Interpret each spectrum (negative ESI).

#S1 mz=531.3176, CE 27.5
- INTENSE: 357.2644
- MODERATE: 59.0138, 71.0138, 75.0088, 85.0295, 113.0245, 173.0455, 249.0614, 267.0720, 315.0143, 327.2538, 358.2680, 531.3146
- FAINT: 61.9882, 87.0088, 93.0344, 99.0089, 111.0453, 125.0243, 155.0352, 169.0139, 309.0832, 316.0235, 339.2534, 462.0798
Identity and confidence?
Best ion formula, uncertain: C27H47O10-. Estimated probability 0.65.
Annotated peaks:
- 531.3146 C27H47O10- (precursor)
- 357.2644 C20H37O5-
- 327.2538 C19H35O4-
- 267.0720 C9H15O9-
- 249.0614 C9H13O8-
- 173.0455 C7H9O5-
- 155.0352 C7H7O4-
- 125.0243 C6H5O3-
- 113.0245 C5H5O3-
- 85.0295 C4H5O2-
- 75.0088 C2H3O3-
- 71.0138 C3H3O2-
- 59.0138 C2H3O2-

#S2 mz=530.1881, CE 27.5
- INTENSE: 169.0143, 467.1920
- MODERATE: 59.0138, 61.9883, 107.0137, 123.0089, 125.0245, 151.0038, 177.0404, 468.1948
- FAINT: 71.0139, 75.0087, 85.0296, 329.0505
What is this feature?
Fragments with one fitting formula: 125.0245 C6H5O3-, 59.0138 C2H3O2-.

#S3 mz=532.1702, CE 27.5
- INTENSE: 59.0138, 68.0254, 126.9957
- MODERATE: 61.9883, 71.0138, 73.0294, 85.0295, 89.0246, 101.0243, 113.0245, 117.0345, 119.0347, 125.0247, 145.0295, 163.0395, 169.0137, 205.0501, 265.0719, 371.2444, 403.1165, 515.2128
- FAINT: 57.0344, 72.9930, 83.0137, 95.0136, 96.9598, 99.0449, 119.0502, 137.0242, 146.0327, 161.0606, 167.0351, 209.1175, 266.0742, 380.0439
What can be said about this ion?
Fragments with one fitting formula: 125.0247 C6H5O3-, 113.0245 C5H5O3-, 101.0243 C4H5O3-, 89.0246 C3H5O3-, 85.0295 C4H5O2-, 73.0294 C3H5O2-, 71.0138 C3H3O2-, 68.0254 C2H2N3-, 59.0138 C2H3O2-. Formula candidates: C24H30N5O5S2- 0.11.

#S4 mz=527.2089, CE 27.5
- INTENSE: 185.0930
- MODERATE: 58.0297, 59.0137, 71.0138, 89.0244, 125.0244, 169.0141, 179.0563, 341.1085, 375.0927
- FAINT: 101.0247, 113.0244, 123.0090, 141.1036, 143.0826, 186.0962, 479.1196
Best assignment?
Best ion formula, uncertain: C20H35N2O14-. Estimated probability 0.57.
Annotated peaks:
- 341.1085 C12H21O11-
- 185.0930 C8H13N2O3-
- 179.0563 C6H11O6-
- 169.0141 C7H5O5-
- 125.0244 C6H5O3-
- 89.0244 C3H5O3-
- 71.0138 C3H3O2-
- 59.0137 C2H3O2-
- 58.0297 C2H4NO-

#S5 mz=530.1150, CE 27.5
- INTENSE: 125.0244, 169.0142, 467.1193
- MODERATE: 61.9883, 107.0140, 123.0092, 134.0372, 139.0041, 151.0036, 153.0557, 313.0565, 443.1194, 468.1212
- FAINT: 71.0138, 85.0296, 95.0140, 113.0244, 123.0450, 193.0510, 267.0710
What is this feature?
Formula candidates: C21H24NO15- 0.90. Under C21H24NO15-: fragments: 443.1194 C19H23O12-, 313.0565 C13H13O9-, 169.0142 C7H5O5-, 153.0557 C8H9O3-, 125.0244 C6H5O3-, 113.0244 C5H5O3-, 71.0138 C3H3O2-.

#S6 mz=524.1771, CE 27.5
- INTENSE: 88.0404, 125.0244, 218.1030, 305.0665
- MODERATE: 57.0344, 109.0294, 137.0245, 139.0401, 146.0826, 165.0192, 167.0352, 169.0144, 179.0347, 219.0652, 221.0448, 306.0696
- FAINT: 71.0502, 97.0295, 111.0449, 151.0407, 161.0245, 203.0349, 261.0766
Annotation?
Formula candidates: C24H30NO12- 0.90. Top candidate: [M-H]- of C24H31NO12. Under C24H30NO12-: fragment formulas: 305.0665 C15H13O7-, 218.1030 C9H16NO5-, 179.0347 C9H7O4-, 169.0144 C7H5O5-, 167.0352 C8H7O4-, 165.0192 C8H5O4-, 146.0826 C6H12NO3-, 139.0401 C7H7O3-, 137.0245 C7H5O3-, 125.0244 C6H5O3-, 109.0294 C6H5O2-, 88.0404 C3H6NO2-, 57.0344 C3H5O-.

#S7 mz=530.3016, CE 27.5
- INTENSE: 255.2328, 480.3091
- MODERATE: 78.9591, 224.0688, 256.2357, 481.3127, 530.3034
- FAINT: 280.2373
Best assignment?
Probably LPC 16:0, C24H50NO7P, as [M+Cl]-. Estimated probability 0.85.
Annotated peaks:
- 530.3034 C24H50ClNO7P- (precursor)
- 255.2328 C16H31O2-

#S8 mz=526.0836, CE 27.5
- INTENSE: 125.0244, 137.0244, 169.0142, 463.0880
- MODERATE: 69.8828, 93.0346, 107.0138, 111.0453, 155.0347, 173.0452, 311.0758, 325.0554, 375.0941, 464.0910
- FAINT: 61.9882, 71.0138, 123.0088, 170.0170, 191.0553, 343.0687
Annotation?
Fragments with one fitting formula: 125.0244 C6H5O3-, 111.0453 C6H7O2-, 93.0346 C6H5O-. Commonly read as 93.0346 (phenolate), though other structures fit.

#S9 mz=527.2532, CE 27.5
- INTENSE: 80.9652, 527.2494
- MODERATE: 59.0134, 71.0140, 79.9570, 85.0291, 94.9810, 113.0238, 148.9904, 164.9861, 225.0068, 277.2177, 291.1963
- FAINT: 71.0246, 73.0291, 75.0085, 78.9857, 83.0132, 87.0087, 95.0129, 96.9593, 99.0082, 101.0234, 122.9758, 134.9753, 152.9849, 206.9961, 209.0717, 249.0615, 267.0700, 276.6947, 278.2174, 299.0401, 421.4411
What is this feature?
Fragments with one fitting formula: 87.0087 C3H3O3-, 85.0291 C4H5O2-, 75.0085 C2H3O3-, 71.0140 C3H3O2-, 59.0134 C2H3O2-.

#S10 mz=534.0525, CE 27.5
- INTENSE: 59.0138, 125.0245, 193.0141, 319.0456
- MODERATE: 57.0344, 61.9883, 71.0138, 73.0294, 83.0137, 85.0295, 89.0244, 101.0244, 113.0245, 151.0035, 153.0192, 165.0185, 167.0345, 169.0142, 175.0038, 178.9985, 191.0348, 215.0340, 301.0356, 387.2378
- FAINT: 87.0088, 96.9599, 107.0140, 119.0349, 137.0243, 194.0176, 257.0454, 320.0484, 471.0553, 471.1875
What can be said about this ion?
Formula candidates: C22H16NO15- 0.90. Under C22H16NO15-: peaks explained: 319.0456 C15H11O8-, 301.0356 C15H9O7-, 257.0454 C14H9O5-, 193.0141 C9H5O5-, 191.0348 C10H7O4-, 169.0142 C7H5O5-, 167.0345 C8H7O4-, 153.0192 C7H5O4-, 125.0245 C6H5O3-, 113.0245 C5H5O3-, 101.0244 C4H5O3-, 89.0244 C3H5O3-, 85.0295 C4H5O2-, 83.0137 C4H3O2-, 73.0294 C3H5O2-, 71.0138 C3H3O2-, 59.0138 C2H3O2-, 57.0344 C3H5O-.

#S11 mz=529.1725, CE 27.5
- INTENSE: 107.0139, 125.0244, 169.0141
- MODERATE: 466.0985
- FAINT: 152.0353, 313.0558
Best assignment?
Fragments with one fitting formula: 125.0244 C6H5O3-. Formula candidates: C28H25N4O7- 0.09.

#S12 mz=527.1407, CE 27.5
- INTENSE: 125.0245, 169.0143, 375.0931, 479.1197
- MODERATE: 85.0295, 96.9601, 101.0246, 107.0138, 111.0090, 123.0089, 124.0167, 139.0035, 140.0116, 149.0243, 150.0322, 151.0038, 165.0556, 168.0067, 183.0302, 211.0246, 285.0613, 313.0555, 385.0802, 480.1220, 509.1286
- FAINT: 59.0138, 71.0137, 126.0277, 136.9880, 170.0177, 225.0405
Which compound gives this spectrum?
[M-H]- of C23H28O14; a weak lead is COc1cc(C(O)C(CO)OC2OC(COC(=O)c3cc(O)c(O)c(O)c3)C(O)C(O)C2O)ccc1O or something close to it. Estimated probability 0.51.
Annotated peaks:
- 479.1197 C22H23O12- (loss of CH4O2)
- 375.0931 C15H19O11-
- 285.0613 C12H13O8-
- 225.0405 C10H9O6-
- 211.0246 C9H7O6-
- 183.0302 C8H7O5-
- 169.0143 C7H5O5-
- 168.0067 C7H4O5-•
- 165.0556 C9H9O3-
- 150.0322 C8H6O3-•
- 149.0243 C8H5O3-
- 140.0116 C6H4O4-•
- 125.0245 C6H5O3-
- 111.0090 C5H3O3-
- 101.0246 C4H5O3-
- 85.0295 C4H5O2-
- 71.0137 C3H3O2-
- 59.0138 C2H3O2-

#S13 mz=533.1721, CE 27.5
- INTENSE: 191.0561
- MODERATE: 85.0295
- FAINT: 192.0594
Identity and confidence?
Best ion formula, uncertain: C19H33O17-. Estimated probability 0.82.
Annotated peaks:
- 191.0561 C7H11O6-
- 85.0295 C4H5O2-

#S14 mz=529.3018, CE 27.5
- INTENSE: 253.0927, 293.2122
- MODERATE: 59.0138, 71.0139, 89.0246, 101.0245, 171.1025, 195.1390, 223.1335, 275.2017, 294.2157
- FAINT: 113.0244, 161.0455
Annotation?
A weak lead: MGMG 18:3;O, C27H46O10, [M-H]-. Estimated probability 0.59.
Annotated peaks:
- 293.2122 C18H29O3-
- 275.2017 C18H27O2-
- 253.0927 C9H17O8-
- 223.1335 C13H19O3-
- 195.1390 C12H19O2-
- 171.1025 C9H15O3-
- 101.0245 C4H5O3-
- 89.0246 C3H5O3-
- 71.0139 C3H3O2-
- 59.0138 C2H3O2-

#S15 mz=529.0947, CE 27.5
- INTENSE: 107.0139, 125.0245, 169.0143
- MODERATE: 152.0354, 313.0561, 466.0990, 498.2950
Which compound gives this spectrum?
Formula candidates: C20H21N2O15- 0.75. Top candidate: [M-H]- of C20H22N2O15. Under C20H21N2O15-: fragment formulas: 313.0561 C13H13O9-, 169.0143 C7H5O5-, 152.0354 C7H6NO3-, 125.0245 C6H5O3-.

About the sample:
Source given for the study: Calliandra haematocephala
Acquired on: Q Exactive
Data set: Reference metabolome of Calliandra haematocephala, several tissues, redundant spectra removed
